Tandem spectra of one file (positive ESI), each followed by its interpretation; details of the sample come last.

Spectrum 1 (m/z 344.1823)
VERY STRONG	116.0710 [C5H10NO2+]
STRONG	209.0933 [C10H13N2O3+], 229.1183 [C10H17N2O4+], 187.1102 [C11H13N3+•], 118.0854 [C5H12NO2+]
MEDIUM	129.1036, 86.0963 [C5H12N+], 244.1276 [C10H18N3O4+], 201.1201, 84.0808 [C5H10N+], 84.0438 [C4H6NO+], 181.1011 [C14H13+], 227.1006, 202.1271
Annotation: Tentatively Glu-Val-Pro, CC(C)C(NC(=O)C(N)CCC(=O)O)C(=O)N1CCCC1C(=O)O or a related isomer (C15H25N3O6, [M+H]+). (p = 0.50). It comes off at 0.5 min.
Chance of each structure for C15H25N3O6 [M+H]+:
  0.36 Glu-Val-Pro, CC(C)C(NC(=O)C(N)CCC(=O)O)C(=O)N1CCCC1C(=O)O
  0.03 Val-Glu-Pro, CC(C)C(N)C(=O)NC(CCC(=O)O)C(=O)N1CCCC1C(=O)O
  0.61 other

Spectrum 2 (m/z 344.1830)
VERY STRONG	116.0708 [C5H10NO2+], 229.1176 [C10H17N2O4+]
STRONG	187.1079 [C8H15N2O3+], 201.1230 [C9H17N2O3+], 209.0928 [C10H13N2O3+], 227.1029 [C10H15N2O4+], 181.0969 [C9H13N2O2+], 244.1324, 118.0861 [C5H12NO2+]
MEDIUM	86.0955 [C5H12N+], 155.0829, 213.1618, 230.1197, 344.1855 [precursor]
Annotation: C15H26N3O6+; most likely C15H25N3O6 as [M+H]+. No structure assigned. (p = 0.74). It comes off at 0.6 min.

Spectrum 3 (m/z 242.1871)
VERY STRONG	242.1866 [precursor], 225.1606 [C12H21N2O2+]
STRONG	122.0978
MEDIUM	141.1026 [C7H13N2O+], 84.0803 [C5H10N+], 105.0695 [C8H9+], 113.1085 [C6H13N2+], 86.0964 [C5H12N+], 197.1561, 112.0802, 152.1432 [C10H18N+], 120.0819 [C8H10N+], 142.1063
WEAK	129.1033 [C6H13N2O+]
Annotation: Ion formula probably C12H24N3O2+. (p = 0.69). It comes off at 0.6 min.
Chance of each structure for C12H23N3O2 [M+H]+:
  0.28 3-(4-aminobutyl)-6-(2-methylpropyl)piperazine-2,5-dione, CC(C)CC1NC(=O)C(CCCCN)NC1=O
  0.07 3-(4-aminobutyl)-6-[(2S)-butan-2-yl]piperazine-2,5-dione, CCC(C)C1NC(=O)C(CCCCN)NC1=O (in silico)
  0.65 other

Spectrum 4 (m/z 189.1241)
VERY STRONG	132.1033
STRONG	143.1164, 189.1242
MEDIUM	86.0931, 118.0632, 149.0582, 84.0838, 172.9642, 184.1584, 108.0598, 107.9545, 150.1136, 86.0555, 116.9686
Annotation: C8H17N2O3+; most likely C8H16N2O3 as [M+H]+. No structure assigned. It comes off at 0.6 min.

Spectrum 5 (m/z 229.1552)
VERY STRONG	86.0964 [C5H12N+], 229.1563 [precursor]
MEDIUM	129.1040, 210.0947, 211.1418, 84.0819 [C5H10N+], 132.1021 [C6H14NO2+], 225.0838, 130.0869 [C6H12NO2+], 183.1474
WEAK	181.1034, 211.1084, 85.0833, 127.0739
Annotation: C11H21N2O3+; most likely C11H20N2O3 as [M+H]+. No structure assigned. Likely class: Carboxylic acids and derivatives. (p = 0.89). It comes off at 0.7 min.

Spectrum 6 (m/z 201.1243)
VERY STRONG	201.1246 [precursor], 86.0971 [C5H12N+], 173.1284 [C8H17N2O2+]
STRONG	105.0705 [C8H9+]
MEDIUM	128.1056, 153.1006, 114.0916 [C6H12NO+], 182.9803, 184.1333, 148.0431, 109.0858, 111.0459, 170.0612, 87.0523
Annotation: C9H17N2O3+; most likely C9H16N2O3 as [M+H]+. No structure assigned. (p = 0.80). It comes off at 0.7 min.
Chance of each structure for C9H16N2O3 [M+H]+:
  0.21 CC(C)CC1N=C(O)C(CO)N=C1O
  0.79 other

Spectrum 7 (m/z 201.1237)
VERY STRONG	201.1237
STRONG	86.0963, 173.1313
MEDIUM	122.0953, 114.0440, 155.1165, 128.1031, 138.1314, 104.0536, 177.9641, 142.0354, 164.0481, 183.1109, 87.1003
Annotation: C9H17N2O3+; most likely C9H16N2O3 as [M+H]+. No structure assigned. It comes off at 0.7 min.

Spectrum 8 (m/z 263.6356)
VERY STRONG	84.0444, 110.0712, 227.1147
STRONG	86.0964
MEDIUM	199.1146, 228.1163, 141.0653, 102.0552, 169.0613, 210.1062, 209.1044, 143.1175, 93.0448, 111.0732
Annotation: No confident formula. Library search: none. It comes off at 0.7 min.

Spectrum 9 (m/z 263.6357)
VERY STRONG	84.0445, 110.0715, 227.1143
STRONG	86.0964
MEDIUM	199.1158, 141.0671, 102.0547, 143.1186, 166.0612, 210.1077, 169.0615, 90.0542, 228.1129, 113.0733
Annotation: No confident formula. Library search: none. It comes off at 0.7 min.

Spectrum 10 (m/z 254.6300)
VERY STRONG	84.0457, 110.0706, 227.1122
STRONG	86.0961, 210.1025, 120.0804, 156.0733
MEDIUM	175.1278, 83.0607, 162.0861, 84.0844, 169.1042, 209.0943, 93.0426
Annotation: No confident formula. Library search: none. It comes off at 0.7 min.

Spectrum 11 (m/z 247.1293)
VERY STRONG	132.1025 [C6H14NO2+], 86.0954 [C5H12N+]
STRONG	201.1236 [C9H17N2O3+], 189.1228 [C8H17N2O3+], 247.1291 [precursor]
MEDIUM	84.0808 [C5H10N+], 201.1038, 212.0917 [C10H14NO4+], 202.1311, 159.0617, 199.1138, 120.0850, 177.0966, 226.7976
Annotation: C10H19N2O5+; most likely C10H18N2O5 as [M+H]+. No structure assigned. (p = 0.83). It comes off at 0.7 min.

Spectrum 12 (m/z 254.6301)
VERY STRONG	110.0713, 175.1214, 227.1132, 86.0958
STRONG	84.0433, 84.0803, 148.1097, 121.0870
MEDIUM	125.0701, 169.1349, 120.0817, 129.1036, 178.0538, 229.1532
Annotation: No confident formula. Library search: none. It comes off at 0.7 min.

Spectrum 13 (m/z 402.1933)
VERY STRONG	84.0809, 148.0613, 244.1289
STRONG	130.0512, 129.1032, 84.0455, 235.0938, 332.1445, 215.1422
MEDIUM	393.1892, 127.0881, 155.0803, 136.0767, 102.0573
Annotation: Small ions: 136.0767 C8H10NO+, 129.1032 C6H13N2O+, 84.0809 C5H10N+, 84.0455 C4H6NO+. Possible markers: 136.0767 (tyrosine immonium), 84.0809 (lysine or pipecolate immonium), 84.0455 (glutamate or glutamine fragment). No confident formula. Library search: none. It comes off at 0.7 min.

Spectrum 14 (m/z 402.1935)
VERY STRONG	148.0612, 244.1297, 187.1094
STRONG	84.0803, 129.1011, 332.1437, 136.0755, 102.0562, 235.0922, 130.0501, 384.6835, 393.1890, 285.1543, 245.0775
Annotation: Small ions: 130.0501 C5H8NO3+, 102.0562 C4H8NO2+, 84.0803 C5H10N+. Possible markers: 84.0803 (lysine or pipecolate immonium). No confident formula. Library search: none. It comes off at 0.8 min.

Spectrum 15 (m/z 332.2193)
VERY STRONG	86.0968 [C5H12N+], 185.1650 [C10H21N2O+]
STRONG	213.1607 [C11H21N2O2+], 219.1338 [C9H19N2O4+]
MEDIUM	157.0985, 84.0445 [C4H6NO+], 203.0651 [C7H11N2O5+], 120.0717, 204.0738, 233.1095, 136.0697, 215.1212, 186.1247 [C8H16N3O2+], 84.0810 [C5H10N+]
Annotation: Ion formula probably C15H30N3O5+. (p = 0.69). It comes off at 0.8 min.
Chance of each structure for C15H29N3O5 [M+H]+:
  0.07 Marimastat, CNC(=O)C(NC(=O)C(CC(C)C)C(O)C(=O)NO)C(C)(C)C
  0.03 Ile-Ser-Ile, CCC(C)C(N)C(=O)NC(CO)C(=O)NC(C(=O)O)C(C)CC
  0.90 other

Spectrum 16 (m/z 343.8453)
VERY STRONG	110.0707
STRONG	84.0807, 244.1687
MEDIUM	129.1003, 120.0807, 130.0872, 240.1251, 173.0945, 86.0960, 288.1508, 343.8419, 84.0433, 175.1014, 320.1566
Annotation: Small ions: 130.0872 C6H12NO2+, 120.0807 C8H10N+, 86.0960 C5H12N+, 84.0807 C5H10N+. Possible markers: 120.0807 (phenylalanine immonium), 84.0807 (lysine or pipecolate immonium). No confident formula. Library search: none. It comes off at 0.8 min.

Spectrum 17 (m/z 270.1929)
VERY STRONG	270.1931 [precursor]
STRONG	211.1443 [C11H19N2O2+]
MEDIUM	183.1492 [C10H19N2O+], 253.1662 [C12H21N4O2+]
WEAK	138.1273 [C9H16N+], 98.0601 [C5H8NO+], 212.1481, 86.0962 [C5H12N+], 166.1222 [C10H16NO+], 141.1051, 228.1736, 84.0798 [C5H10N+], 254.1709, 120.0799
Annotation: Tentatively cyclo(L-Leu-Arg), CC(C)CC1NC(=O)C(CCCNC(=N)N)NC1=O or a related isomer (C12H23N5O2, [M+H]+). (p = 0.51). It comes off at 0.8 min.
Chance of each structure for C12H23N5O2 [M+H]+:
  0.36 cyclo(L-Leu-Arg), CC(C)CC1NC(=O)C(CCCNC(=N)N)NC1=O
  0.08 CCC(C)C1NC(=O)C(CCCNC(=N)N)NC1=O (in silico)
  0.56 other

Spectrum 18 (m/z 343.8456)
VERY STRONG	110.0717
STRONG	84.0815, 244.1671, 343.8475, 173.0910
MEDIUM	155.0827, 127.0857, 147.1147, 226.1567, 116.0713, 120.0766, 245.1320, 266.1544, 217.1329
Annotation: Small ions: 116.0713 C5H10NO2+, 84.0815 C5H10N+. Possible markers: 84.0815 (lysine or pipecolate immonium). No confident formula. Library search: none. It comes off at 0.8 min.

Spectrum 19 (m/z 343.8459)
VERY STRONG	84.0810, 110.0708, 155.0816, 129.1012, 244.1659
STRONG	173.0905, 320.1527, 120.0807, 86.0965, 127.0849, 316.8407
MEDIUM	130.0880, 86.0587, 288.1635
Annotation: Small ions: 120.0807 C8H10N+, 86.0965 C5H12N+, 84.0810 C5H10N+. Possible markers: 120.0807 (phenylalanine immonium), 86.0965 (leucine or isoleucine immonium), 84.0810 (lysine or pipecolate immonium). No confident formula. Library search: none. It comes off at 0.8 min.

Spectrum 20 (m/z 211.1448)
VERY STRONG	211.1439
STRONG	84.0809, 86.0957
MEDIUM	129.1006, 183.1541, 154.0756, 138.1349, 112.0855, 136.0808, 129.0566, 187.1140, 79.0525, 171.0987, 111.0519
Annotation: Ion formula probably C11H19N2O2+. It comes off at 0.8 min.

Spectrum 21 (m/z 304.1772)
VERY STRONG	304.1773 [precursor]
STRONG	245.1290 [C14H17N2O2+]
MEDIUM	217.1338 [C13H17N2O+], 287.1508 [C15H19N4O2+], 175.0853, 98.0593 [C5H8NO+], 120.0793, 200.1075 [C13H14NO+], 129.1023 [C6H13N2O+], 132.1001, 91.0540 [C7H7+], 130.0668, 86.0971 [C5H12N+], 172.1120 [C12H14N+]
Annotation: [M+H]+ of C15H21N5O2; probably N=C(N)NCCCC1NC(=O)C(Cc2ccccc2)NC1=O or a near isomer. (p = 0.73). It comes off at 0.8 min.
Chance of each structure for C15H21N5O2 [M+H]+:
  0.73 N=C(N)NCCCC1NC(=O)C(Cc2ccccc2)NC1=O
  0.27 other

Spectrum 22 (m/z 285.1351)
VERY STRONG	285.1351 [precursor]
STRONG	110.0710 [C5H8N3+]
MEDIUM	257.1422, 166.0607 [C7H8N3O2+], 120.0806 [C8H10N+], 212.1186 [C13H14N3+], 188.0770, 143.1196, 83.0603 [C4H7N2+], 116.0686
WEAK	266.1337, 86.0970 [C5H12N+], 268.1086 [C15H14N3O2+], 84.0799 [C5H10N+]
Annotation: Tentatively CYCLO(-HIS-PHE), O=C1NC(Cc2cnc[nH]2)C(=O)NC1Cc1ccccc1 or a related isomer (C15H16N4O2, [M+H]+). (p = 0.58). It comes off at 0.8 min.
Chance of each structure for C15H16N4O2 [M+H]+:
  0.58 CYCLO(-HIS-PHE), O=C1NC(Cc2cnc[nH]2)C(=O)NC1Cc1ccccc1
  0.42 other

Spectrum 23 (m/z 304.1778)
VERY STRONG	304.1775
STRONG	245.1279 [C14H17N2O2+]
MEDIUM	217.1348 [C13H17N2O+], 200.1089, 246.1317, 287.1495 [C15H19N4O2+], 120.0801 [C8H10N+], 129.1024 [C6H13N2O+], 98.0597 [C5H8NO+], 86.0977, 172.1127 [C12H14N+], 130.0687
WEAK	145.0607, 150.0584
Annotation: [M+H]+ of C15H21N5O2; probably N=C(N)NCCCC1NC(=O)C(Cc2ccccc2)NC1=O or a near isomer. (p = 0.76). It comes off at 0.9 min.
Chance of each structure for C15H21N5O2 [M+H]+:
  0.76 N=C(N)NCCCC1NC(=O)C(Cc2ccccc2)NC1=O
  0.24 other

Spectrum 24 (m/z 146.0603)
VERY STRONG	146.0601 [precursor], 118.0641 [C8H8N+]
MEDIUM	91.0551 [C7H7+], 117.0549, 119.0707
WEAK	92.0560, 126.9910, 128.9527, 130.0630
Annotation: The ion is C9H8NO+. This scan alone may not settle the call. (p = 0.93). It comes off at 0.9 min.

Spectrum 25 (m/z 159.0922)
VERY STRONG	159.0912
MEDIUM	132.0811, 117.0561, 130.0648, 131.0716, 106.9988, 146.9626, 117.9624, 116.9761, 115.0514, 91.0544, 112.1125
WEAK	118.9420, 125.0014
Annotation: C10H11N2+; most likely C10H10N2 as [M+H]+. No structure assigned. It comes off at 0.9 min.

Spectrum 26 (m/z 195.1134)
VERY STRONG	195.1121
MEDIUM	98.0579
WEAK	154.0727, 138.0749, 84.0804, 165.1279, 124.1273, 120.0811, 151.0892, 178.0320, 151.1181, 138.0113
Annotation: The ion is C10H15N2O2+. This scan alone may not settle the call. It comes off at 0.9 min.

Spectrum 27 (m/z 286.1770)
VERY STRONG	127.0875 [C6H11N2O+], 155.0844 [C12H11+]
STRONG	229.1552 [C11H21N2O3+], 173.0909 [C7H13N2O3+], 129.1033 [C6H13N2O+], 143.1175 [C7H15N2O+]
MEDIUM	286.1740 [precursor], 84.0830, 86.0942, 189.0829, 156.0838, 147.1142, 226.1094, 128.0684
Annotation: C13H24N3O4+; most likely C13H23N3O4 as [M+H]+. No structure assigned. This scan alone may not settle the call. (p = 0.88). It comes off at 0.9 min.

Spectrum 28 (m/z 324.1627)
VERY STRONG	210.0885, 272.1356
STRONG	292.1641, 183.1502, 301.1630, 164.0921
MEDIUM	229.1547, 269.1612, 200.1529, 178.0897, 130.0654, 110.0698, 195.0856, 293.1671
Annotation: Small ions: 130.0654 C9H8N+. No confident formula. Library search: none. It comes off at 0.9 min.

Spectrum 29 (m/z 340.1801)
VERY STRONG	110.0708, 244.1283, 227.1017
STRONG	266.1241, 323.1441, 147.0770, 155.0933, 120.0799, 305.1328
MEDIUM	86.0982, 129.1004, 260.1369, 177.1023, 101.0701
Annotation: Small ions: 101.0701 C4H9N2O+. No confident formula. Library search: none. It comes off at 1.0 min.

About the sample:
Species named by the depositors: Homo sapiens
MS platform: maXis
Study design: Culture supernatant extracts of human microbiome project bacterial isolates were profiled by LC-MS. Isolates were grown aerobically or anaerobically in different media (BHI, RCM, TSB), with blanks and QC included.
Material: culture supernatant
Strain: Enterococcus faecium 513
Setting: anaerobic
Medium: reinforced clostridial medium
Extract: SPE, 100% methanol elution
Method: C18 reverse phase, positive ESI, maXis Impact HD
Study: HMP cultures full set
